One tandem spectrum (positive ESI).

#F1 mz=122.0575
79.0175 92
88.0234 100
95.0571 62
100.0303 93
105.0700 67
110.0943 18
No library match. No formula scored well. Retention 86 s.

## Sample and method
Acquired on: maXis
This injection: run type: blank; method: C18 reversed phase, positive mode, maXis
Title: Surferbiome Ireland
Keywords: surfer, american gut
